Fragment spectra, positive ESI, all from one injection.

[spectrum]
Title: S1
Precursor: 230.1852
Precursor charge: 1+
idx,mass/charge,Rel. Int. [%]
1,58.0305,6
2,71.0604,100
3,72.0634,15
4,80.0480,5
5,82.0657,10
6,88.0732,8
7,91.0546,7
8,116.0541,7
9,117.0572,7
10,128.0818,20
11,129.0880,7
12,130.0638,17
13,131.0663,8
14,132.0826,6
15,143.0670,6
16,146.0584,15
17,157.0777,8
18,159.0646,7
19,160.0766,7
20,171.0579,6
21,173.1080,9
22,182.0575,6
By mass alone: 82.0657 C5H8N+, 71.0604 C3H7N2+. No confident formula. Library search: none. Observed at 1.4 min.

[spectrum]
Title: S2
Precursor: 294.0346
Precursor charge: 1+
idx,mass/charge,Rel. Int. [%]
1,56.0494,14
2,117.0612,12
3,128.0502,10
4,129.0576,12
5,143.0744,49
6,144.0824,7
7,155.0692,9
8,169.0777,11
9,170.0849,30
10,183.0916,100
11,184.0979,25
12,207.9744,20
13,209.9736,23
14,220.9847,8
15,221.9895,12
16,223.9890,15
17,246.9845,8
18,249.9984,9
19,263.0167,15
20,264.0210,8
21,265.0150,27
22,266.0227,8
By mass alone: 128.0502 C9H6N+, 56.0494 C3H6N+. No confident formula. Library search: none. Observed at 1.4 min.

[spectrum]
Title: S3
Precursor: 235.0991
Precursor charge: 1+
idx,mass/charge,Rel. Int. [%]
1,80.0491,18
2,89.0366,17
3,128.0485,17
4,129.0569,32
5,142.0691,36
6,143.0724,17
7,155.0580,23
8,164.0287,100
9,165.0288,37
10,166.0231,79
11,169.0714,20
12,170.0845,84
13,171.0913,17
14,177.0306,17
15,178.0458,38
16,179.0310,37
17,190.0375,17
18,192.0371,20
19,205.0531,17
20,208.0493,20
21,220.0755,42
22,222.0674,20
No confident formula. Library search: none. Observed at 1.5 min.

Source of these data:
Organism listed for the study: Marine sponges, algae and tunicates
Study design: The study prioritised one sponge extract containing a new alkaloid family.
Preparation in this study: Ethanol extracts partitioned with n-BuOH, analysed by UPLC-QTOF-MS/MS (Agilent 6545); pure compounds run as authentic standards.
Material: marine sponge n-BuOH extract
Extract: n-BuOH partition of EtOH extract
Method: UPLC-QTOF MS/MS, Agilent 6545
Dataset: Marine Specimens Lab
Accession: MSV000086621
